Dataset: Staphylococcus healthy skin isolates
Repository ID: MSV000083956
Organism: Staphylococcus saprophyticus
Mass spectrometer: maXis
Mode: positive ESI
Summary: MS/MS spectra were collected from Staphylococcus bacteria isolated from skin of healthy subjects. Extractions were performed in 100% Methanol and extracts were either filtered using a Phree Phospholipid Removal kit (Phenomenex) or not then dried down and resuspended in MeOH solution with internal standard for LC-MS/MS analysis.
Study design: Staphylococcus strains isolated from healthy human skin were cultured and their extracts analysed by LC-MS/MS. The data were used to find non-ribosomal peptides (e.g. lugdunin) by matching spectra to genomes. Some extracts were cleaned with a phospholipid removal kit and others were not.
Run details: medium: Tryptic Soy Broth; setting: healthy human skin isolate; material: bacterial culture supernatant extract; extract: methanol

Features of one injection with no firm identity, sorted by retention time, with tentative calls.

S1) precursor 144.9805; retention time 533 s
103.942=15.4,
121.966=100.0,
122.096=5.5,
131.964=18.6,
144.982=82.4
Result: Reads as inorganic or metal-containing ion. A better scan would help confirm this. Estimated probability 0.78.

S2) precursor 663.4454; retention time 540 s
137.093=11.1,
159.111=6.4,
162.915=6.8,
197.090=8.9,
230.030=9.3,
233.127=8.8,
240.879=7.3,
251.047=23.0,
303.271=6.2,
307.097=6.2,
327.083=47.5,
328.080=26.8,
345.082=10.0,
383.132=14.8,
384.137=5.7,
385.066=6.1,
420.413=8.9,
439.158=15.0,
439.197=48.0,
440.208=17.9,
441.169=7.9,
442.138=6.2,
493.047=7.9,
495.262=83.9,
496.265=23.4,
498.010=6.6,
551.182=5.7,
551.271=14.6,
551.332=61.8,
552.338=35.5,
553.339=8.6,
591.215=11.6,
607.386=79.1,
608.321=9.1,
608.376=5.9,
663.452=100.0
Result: Neutral losses: C4H8 to 607.386. Tentatively Tris(2,4-di-tert-butylphenyl)phosphate, CC(C)(C)c1ccc(OP(=O)(Oc2ccc(C(C)(C)C)cc2C(C)(C)C)Oc2ccc(C(C)(C)C)cc2C(C)(C)C)c(C(C)(C)C)c1 or a related isomer (C42H63O4P, [M+H]+). Estimated probability 0.58.
Ranked candidates for C42H63O4P [M+H]+: Tris(2,4-di-tert-butylphenyl)phosphate, CC(C)(C)c1ccc(OP(=O)(Oc2ccc(C(C)(C)C)cc2C(C)(C)C)Oc2ccc(C(C)(C)C)cc2C(C)(C)C)c(C(C)(C)C)c1, p=43%; none of these, p=57%

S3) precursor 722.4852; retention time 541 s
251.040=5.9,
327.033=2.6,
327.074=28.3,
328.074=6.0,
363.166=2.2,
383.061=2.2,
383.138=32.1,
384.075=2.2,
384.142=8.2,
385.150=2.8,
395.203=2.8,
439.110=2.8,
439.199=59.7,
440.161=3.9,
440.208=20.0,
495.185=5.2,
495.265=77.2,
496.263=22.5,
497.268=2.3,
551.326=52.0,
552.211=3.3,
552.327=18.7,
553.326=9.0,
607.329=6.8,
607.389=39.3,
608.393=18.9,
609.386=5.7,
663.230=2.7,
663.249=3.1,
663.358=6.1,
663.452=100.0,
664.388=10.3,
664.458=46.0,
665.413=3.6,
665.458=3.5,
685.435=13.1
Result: Ion formula probably C44H69NO5P+. Estimated probability 0.58.

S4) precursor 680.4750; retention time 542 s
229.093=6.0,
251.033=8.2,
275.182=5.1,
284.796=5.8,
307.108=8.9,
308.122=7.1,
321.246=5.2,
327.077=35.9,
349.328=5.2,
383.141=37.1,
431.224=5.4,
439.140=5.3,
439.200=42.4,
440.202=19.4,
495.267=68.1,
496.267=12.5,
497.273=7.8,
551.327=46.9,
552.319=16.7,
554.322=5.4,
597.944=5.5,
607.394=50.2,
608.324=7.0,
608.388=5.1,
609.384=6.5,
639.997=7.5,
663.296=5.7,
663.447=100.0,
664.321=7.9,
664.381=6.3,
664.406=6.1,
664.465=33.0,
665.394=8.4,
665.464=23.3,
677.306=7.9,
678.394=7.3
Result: Neutral losses: NH3 to 663.447. [M+NH4]+ of C42H63O4P, probably Tris(2,4-di-tert-butylphenyl)phosphate, CC(C)(C)c1ccc(OP(=O)(Oc2ccc(C(C)(C)C)cc2C(C)(C)C)Oc2ccc(C(C)(C)C)cc2C(C)(C)C)c(C(C)(C)C)c1. Estimated probability 0.79.
Ranked candidates for C42H63O4P [M+NH4]+: Tris(2,4-di-tert-butylphenyl)phosphate, CC(C)(C)c1ccc(OP(=O)(Oc2ccc(C(C)(C)C)cc2C(C)(C)C)Oc2ccc(C(C)(C)C)cc2C(C)(C)C)c(C(C)(C)C)c1, p=79%; none of these, p=21%

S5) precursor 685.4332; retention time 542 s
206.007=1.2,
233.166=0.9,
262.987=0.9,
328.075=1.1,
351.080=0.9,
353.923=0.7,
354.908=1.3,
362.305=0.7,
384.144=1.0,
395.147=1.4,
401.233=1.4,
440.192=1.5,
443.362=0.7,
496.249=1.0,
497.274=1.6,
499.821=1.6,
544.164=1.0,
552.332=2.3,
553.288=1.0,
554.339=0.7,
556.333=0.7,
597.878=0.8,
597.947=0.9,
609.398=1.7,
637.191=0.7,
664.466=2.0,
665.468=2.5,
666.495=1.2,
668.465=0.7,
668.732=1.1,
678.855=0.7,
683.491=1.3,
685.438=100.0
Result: Ion formula probably C42H63NaO4P+. This ion alone may not settle the call.

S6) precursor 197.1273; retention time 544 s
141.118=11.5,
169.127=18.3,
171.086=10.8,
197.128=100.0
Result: Composition C10H17N2O2+; not identified further. A better scan would help confirm this.

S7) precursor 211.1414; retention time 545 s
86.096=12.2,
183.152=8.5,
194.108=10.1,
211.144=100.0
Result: Composition C11H19N2O2+; not identified further. A better scan would help confirm this.

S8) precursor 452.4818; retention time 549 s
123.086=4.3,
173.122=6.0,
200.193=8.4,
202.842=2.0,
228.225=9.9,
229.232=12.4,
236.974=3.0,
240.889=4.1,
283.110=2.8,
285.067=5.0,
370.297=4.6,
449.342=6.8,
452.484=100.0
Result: Ion formula probably C30H62NO+. A better scan would help confirm this.

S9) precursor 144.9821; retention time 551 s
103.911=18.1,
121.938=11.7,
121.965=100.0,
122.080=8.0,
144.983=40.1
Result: Ion formula probably C5H2N2NaS+. A better scan would help confirm this. Much of the strong signal is not assigned to this ion.

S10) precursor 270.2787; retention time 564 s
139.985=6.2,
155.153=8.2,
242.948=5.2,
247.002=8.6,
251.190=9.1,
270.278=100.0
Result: Ion formula probably C17H36NO+. A better scan would help confirm this.

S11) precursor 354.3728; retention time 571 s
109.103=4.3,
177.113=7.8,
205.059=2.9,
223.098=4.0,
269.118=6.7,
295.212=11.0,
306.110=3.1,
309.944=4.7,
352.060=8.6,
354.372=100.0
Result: Ion formula probably C23H48NO+. A better scan would help confirm this.

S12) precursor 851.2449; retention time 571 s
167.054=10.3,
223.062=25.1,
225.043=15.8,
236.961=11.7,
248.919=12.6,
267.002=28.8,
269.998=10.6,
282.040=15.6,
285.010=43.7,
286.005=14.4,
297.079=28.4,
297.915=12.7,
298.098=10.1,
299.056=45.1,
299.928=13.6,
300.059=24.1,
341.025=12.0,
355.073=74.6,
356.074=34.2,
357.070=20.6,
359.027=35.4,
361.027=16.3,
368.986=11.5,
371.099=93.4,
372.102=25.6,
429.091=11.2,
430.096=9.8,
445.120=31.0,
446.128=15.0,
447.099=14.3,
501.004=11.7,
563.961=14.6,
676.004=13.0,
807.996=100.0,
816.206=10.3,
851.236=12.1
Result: Reads as siloxane background ion. A better scan would help confirm this. Estimated probability 0.92.

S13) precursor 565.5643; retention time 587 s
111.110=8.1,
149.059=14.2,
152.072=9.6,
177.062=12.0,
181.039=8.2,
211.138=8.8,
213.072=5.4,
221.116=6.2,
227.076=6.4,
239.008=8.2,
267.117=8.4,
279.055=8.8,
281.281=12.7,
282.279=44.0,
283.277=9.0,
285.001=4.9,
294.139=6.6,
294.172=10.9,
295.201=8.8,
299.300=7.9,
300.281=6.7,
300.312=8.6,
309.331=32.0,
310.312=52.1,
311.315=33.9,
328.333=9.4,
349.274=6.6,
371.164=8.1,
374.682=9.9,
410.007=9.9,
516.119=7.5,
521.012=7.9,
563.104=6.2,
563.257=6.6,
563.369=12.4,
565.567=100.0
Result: Composition C36H73N2O2+; not identified further. A better scan would help confirm this.

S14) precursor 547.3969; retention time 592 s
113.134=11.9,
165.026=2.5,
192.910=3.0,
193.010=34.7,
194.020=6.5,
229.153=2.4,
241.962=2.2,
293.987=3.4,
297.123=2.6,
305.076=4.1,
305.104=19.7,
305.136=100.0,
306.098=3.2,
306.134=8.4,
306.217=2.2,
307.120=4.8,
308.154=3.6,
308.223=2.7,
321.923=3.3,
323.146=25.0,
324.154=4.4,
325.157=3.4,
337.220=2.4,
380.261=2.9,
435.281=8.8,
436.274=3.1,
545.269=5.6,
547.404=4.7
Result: Tentatively Tris(2-ethylhexyl)trimellitate, CCCCC(CC)COC(=O)c1ccc(C(=O)OCC(CC)CCCC)c(C(=O)OCC(CC)CCCC)c1 or a related isomer (C33H54O6, [M+H]+). A better scan would help confirm this. Estimated probability 0.54.
Ranked candidates for C33H54O6 [M+H]+: Tris(2-ethylhexyl)trimellitate, CCCCC(CC)COC(=O)c1ccc(C(=O)OCC(CC)CCCC)c(C(=O)OCC(CC)CCCC)c1, p=19%; trioctyl benzene-1,2,4-tricarboxylate, CCCCCCCCOC(=O)c1ccc(C(=O)OCCCCCCCC)c(C(=O)OCCCCCCCC)c1, p=13%; CCCCCC(C)COC(=O)c1ccc(C(=O)OCCC(C)CCCC)c(C(=O)OCCCCC(C)CC)c1, p=4%; tris(2-methylheptyl) benzene-1,2,4-tricarboxylate, CCCCCC(C)COC(=O)c1ccc(C(=O)OCC(C)CCCCC)c(C(=O)OCC(C)CCCCC)c1, p=4%; none of these, p=60%

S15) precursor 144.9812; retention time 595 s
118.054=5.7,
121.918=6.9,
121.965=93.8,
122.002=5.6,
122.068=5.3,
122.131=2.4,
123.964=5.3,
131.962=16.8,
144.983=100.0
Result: Reads as inorganic or metal-containing ion. Estimated probability 0.80.

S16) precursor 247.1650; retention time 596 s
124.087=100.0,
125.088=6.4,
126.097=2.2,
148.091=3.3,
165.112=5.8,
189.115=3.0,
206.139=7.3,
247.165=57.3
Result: Ion formula probably C12H19N6+. Estimated probability 0.74.
